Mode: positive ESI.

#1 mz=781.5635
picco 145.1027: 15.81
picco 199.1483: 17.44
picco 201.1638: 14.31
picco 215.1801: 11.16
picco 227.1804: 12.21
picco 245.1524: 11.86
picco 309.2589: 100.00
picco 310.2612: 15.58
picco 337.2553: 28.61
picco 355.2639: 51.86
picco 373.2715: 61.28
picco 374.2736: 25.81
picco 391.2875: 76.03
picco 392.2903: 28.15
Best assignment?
The ion is C48H77O8+. This scan alone may not settle the call. It comes off at 235 s.

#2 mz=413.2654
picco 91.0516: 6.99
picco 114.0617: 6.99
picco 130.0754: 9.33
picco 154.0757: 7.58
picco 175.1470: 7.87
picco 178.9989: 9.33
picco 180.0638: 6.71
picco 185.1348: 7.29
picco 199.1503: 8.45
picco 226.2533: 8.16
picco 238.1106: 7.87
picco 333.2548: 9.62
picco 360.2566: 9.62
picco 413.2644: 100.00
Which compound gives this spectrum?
Tentative composition C24H38NaO4+. It comes off at 236 s.

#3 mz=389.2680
picco 115.0869: 16.09
picco 147.1127: 7.44
picco 149.1357: 6.78
picco 185.1340: 6.89
picco 271.1649: 6.78
picco 307.2417: 7.33 (C23H31+ (loss of CH6O4))
picco 325.2531: 59.96 (C23H33O+ (loss of CH2O2 + H2O))
picco 326.2523: 18.27
picco 353.2478: 37.96 (C24H33O2+ (loss of 2 H2O))
picco 354.2475: 7.00
picco 371.2546: 100.00 (C24H35O3+ (loss of H2O))
picco 372.2611: 25.17
picco 387.2159: 17.07
picco 387.3165: 17.40
Annotation?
The ion is C24H37O4+. This scan alone may not settle the call. It comes off at 239 s.
Ranked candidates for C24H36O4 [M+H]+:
- 3,12-Diketocholanic acid, CC(CCC(=O)O)C1CCC2C3CCC4CC(=O)CCC4(C)C3CC(=O)C12C 22%
- something else 78%

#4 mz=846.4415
picco 119.0863: 15.99
picco 135.0796: 7.39 (C9H11O+)
picco 281.1439: 6.65
picco 415.2111: 23.85 (C24H31O6+)
picco 416.2091: 4.03 (C16H34NO11+)
picco 437.1949: 100.00 (C26H29O6+)
picco 438.2032: 7.66 (C29H28NO3+)
Which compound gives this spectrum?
Tentatively Dimethyldibenzylidene sorbitol, Cc1ccc(C2OC3COC(c4ccc(C)c(C)c4)OC3C(C(O)CO)O2)cc1C or a related isomer (C24H30O6, [2M+NH4]+). Another ion of the same compound would help confirm this. It comes off at 241 s.

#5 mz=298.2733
picco 81.0700: 5.05 (C6H9+)
picco 83.0846: 6.67 (C6H11+)
picco 95.0855: 10.30 (C7H11+)
picco 123.1179: 5.05
picco 149.1333: 4.29
picco 177.1646: 4.10
picco 189.1121: 4.00
picco 195.1366: 5.15
picco 250.2529: 8.39 (C17H32N+ (loss of CH4O2))
picco 262.2494: 6.01
picco 279.2343: 5.81
picco 280.2618: 100.00 (C18H34NO+ (loss of H2O))
picco 281.2634: 24.98
picco 298.2769: 4.96
Which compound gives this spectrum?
The ion is C18H36NO2+. This scan alone may not settle the call. It comes off at 245 s.

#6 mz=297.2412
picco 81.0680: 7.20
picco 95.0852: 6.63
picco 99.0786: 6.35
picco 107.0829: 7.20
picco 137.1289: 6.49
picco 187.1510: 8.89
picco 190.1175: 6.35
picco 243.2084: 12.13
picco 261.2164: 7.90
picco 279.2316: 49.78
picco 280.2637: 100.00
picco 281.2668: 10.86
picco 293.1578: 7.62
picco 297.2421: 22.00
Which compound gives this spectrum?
The ion is C18H33O3+. Some main peaks are unassigned, so the spectrum may be mixed. It comes off at 246 s.

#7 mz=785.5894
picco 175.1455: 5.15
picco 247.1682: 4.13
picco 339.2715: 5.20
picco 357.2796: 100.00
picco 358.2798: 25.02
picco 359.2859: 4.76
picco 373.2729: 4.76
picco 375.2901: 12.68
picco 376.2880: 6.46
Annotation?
The ion is C48H81O8+. It comes off at 256 s.

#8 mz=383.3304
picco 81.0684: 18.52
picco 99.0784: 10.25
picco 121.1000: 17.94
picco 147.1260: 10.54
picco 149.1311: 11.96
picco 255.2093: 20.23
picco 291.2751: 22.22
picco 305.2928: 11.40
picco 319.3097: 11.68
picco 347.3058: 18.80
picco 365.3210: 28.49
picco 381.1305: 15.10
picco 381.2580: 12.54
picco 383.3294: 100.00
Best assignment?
Tentative composition C27H43O+. It comes off at 257 s.

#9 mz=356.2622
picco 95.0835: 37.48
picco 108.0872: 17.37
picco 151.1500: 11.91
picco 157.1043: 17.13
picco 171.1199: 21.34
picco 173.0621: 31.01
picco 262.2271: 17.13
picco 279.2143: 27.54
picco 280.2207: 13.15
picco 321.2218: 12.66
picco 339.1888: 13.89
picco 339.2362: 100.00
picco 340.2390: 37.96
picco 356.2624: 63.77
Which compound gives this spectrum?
Tentative composition C20H38NO2S+. This scan alone may not settle the call. It comes off at 262 s.

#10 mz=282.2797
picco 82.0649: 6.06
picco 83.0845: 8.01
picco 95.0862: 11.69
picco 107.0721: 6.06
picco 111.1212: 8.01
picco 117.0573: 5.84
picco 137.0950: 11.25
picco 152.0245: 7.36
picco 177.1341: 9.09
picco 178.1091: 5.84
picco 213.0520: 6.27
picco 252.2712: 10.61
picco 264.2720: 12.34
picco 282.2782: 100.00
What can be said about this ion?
Tentative composition C18H36NO+. It comes off at 266 s.

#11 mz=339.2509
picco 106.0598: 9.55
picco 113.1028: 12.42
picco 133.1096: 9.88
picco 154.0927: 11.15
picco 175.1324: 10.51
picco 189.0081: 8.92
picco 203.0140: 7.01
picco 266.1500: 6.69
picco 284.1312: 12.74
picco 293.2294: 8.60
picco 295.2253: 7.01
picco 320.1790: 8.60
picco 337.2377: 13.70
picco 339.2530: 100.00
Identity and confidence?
Tentative composition C20H35O4+. This scan alone may not settle the call. It comes off at 266 s.

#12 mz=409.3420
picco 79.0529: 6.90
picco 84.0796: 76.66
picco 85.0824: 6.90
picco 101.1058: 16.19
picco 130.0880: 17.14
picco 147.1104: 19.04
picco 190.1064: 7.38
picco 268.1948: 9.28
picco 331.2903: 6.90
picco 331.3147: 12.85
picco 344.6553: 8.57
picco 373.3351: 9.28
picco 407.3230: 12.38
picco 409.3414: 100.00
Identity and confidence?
Likely the lipid FA 18:2 amide of lysine (C24H44N2O3, [M+H]+). It comes off at 268 s.

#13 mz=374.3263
picco 255.2316: 58.64 (C16H31O2+)
picco 256.2354: 5.80
picco 374.3263: 100.00 (C21H44NO4+ (precursor))
What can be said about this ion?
Tentative composition C21H44NO4+. It comes off at 269 s.

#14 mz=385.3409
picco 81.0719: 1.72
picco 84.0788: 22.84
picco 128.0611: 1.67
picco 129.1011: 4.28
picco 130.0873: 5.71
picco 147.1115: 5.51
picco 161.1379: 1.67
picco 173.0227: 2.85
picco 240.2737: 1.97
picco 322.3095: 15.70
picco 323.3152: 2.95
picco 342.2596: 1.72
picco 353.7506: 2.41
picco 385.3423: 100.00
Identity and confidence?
The ion is C22H45N2O3+. It comes off at 279 s.

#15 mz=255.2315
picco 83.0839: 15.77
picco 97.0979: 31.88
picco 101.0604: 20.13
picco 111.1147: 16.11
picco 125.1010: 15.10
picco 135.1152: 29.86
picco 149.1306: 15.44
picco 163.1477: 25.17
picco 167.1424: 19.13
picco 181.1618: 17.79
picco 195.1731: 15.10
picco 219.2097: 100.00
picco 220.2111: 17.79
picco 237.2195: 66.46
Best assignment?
The ion is C16H31O2+. Some main peaks are unassigned, so the spectrum may be mixed. It comes off at 280 s.

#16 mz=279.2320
picco 81.0686: 100.00 (C6H9+)
picco 82.0729: 19.35
picco 95.0843: 71.58 (C7H11+)
picco 96.0881: 17.71
picco 107.0830: 15.84
picco 109.1000: 37.06 (C8H13+)
picco 110.1051: 12.12
picco 123.1158: 41.97 (C9H15+)
picco 137.1323: 34.50 (C10H17+)
picco 161.1362: 15.84
picco 173.1346: 23.78
picco 195.1370: 19.58 (C12H19O2+ (loss of C6H12))
picco 209.1520: 18.42 (C13H21O2+ (loss of C5H10))
picco 279.2312: 87.89 (C18H31O2+ (precursor))
Which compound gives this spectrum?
Likely the lipid FA 18:3 (C18H30O2, [M+H]+). It comes off at 286 s.

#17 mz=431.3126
picco 76.0450: 9.72
picco 83.0848: 10.47 (C6H11+)
picco 88.0403: 12.22
picco 106.0501: 42.65 (C3H8NO3+)
picco 145.0606: 12.72 (C5H9N2O3+)
picco 163.0713: 32.91 (C5H11N2O4+)
picco 187.0773: 9.72
picco 251.2367: 19.70 (C17H31O+)
picco 280.2656: 15.21
picco 298.2780: 13.96
picco 326.2686: 100.00 (C19H36NO3+)
picco 327.2834: 13.72
picco 395.2903: 12.22 (C22H39N2O4+ (loss of 2 H2O))
picco 413.3017: 35.16 (C22H41N2O5+ (loss of H2O))
Identity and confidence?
Tentative composition C22H43N2O6+. It comes off at 289 s.

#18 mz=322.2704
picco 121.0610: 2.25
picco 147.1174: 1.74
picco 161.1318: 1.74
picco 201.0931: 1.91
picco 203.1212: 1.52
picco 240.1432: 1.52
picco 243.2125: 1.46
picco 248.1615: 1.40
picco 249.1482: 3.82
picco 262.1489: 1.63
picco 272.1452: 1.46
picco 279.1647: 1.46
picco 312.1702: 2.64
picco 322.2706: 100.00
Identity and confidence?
Tentative composition C18H37NNaO2+. Another ion of the same compound would help confirm this. It comes off at 293 s.

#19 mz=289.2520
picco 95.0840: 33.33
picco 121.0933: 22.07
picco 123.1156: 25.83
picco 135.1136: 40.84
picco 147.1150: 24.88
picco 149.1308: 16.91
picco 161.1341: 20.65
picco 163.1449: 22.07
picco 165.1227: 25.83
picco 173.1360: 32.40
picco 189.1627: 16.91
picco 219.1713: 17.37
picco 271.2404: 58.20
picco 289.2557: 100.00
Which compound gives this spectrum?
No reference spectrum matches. No confident formula. Losses from the precursor: H2O to 271.2404. Fragments with one fitting formula: 123.1156 C9H15+. It comes off at 295 s.

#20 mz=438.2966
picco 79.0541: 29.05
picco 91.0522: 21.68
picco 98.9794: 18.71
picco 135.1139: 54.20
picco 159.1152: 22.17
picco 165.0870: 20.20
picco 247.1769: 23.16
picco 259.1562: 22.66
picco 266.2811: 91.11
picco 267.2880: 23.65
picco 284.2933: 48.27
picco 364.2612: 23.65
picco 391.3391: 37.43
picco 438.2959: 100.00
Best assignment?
The ion is C21H45NO6P+. This scan alone may not settle the call. It comes off at 296 s.

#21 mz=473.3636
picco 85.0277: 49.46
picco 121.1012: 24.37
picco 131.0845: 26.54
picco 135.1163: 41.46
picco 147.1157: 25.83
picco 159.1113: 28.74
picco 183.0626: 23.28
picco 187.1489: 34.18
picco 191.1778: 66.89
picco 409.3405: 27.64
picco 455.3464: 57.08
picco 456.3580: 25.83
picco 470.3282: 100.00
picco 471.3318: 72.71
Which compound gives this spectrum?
The ion is C30H49O4+. Some main peaks are unassigned, so the spectrum may be mixed. It comes off at 296 s.

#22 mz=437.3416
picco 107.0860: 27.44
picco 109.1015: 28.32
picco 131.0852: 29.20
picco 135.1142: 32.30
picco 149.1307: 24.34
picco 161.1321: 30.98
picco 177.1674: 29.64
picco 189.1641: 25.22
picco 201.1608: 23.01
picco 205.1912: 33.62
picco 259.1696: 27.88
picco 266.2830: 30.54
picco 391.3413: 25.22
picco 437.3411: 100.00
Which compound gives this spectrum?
The ion is C30H45O2+. Some main peaks are unassigned, so the spectrum may be mixed. It comes off at 297 s.

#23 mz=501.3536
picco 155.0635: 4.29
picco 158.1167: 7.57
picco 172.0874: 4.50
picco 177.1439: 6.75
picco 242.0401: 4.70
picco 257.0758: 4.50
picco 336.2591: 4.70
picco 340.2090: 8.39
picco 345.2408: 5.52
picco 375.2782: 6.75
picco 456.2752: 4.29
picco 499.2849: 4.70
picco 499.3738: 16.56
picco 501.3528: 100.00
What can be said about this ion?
Tentative composition C29H50NaO5+. Another ion of the same compound would help confirm this. It comes off at 297 s.

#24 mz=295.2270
picco 81.0695: 14.55 (C6H9+)
picco 93.0688: 30.27 (C7H9+)
picco 95.0827: 26.86
picco 99.0794: 44.82 (C6H11O+)
picco 109.1006: 11.80 (C8H13+)
picco 121.0995: 12.45
picco 133.1018: 16.52
picco 135.1169: 38.79 (C10H15+)
picco 141.0893: 13.89
picco 149.1305: 19.53
picco 179.1138: 13.23
picco 179.1434: 100.00 (C12H19O+)
picco 277.2175: 80.71
picco 278.2186: 14.81
What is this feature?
A weak lead: FA 18:3;O, C18H30O3, [M+H]+. This scan alone may not settle the call. It comes off at 298 s.

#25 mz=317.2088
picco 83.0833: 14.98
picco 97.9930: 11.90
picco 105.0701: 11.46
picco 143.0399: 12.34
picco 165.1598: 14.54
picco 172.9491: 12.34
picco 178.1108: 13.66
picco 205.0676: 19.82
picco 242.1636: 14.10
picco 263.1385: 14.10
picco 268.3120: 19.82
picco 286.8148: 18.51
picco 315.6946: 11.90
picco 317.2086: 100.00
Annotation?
The ion is C18H30NaO3+. Another ion of the same compound would help confirm this. Some main peaks are unassigned, so the spectrum may be mixed. It comes off at 299 s.

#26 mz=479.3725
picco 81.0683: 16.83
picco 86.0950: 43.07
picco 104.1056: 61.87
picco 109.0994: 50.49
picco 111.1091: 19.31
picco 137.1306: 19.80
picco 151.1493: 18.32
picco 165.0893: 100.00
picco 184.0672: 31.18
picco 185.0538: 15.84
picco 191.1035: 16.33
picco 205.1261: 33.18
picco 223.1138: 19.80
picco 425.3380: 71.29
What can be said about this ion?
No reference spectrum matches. No confident formula. Losses from the precursor: 3 H2O to 425.3380. Fragments with one fitting formula: 104.1056 C5H14NO+. It comes off at 301 s.

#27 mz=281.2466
picco 83.0843: 33.94 (C6H11+)
picco 95.0839: 21.33
picco 97.1016: 15.65 (C7H13+)
picco 133.0989: 16.76
picco 161.1303: 18.01
picco 165.1290: 18.84
picco 175.1510: 17.04
picco 193.1590: 19.12 (C13H21O+ (loss of C5H12O))
picco 207.1747: 19.67 (C14H23O+ (loss of C4H10O))
picco 245.2256: 100.00 (C18H29+ (loss of 2 H2O))
picco 246.2290: 30.32
picco 263.2346: 78.96 (C18H31O+ (loss of H2O))
picco 279.2787: 19.12
picco 281.2477: 24.51 (C18H33O2+ (precursor))
Which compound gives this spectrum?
C18H33O2+; most likely C18H32O2 as [M+H]+. No structure assigned. It comes off at 301 s.

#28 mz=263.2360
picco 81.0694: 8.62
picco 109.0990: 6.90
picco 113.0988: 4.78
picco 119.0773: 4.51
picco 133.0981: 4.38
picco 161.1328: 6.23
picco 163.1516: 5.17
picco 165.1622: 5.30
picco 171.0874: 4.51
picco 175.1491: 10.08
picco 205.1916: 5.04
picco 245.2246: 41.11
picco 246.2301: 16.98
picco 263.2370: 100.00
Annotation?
The ion is C18H31O+. It comes off at 303 s.

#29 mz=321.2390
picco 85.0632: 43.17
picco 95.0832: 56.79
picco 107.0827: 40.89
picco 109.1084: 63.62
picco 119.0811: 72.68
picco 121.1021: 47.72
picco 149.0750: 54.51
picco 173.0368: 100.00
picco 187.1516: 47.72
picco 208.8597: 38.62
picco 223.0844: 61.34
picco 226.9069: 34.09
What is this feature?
Tentative composition C18H34NaO3+. This scan alone may not settle the call. It comes off at 304 s.

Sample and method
Species: Homo sapiens
Instrument: maXis
Method: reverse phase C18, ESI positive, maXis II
Extract: methanol-water (1:1)
Clinical group: healthy
Material: feces
Title: twin study
Accession: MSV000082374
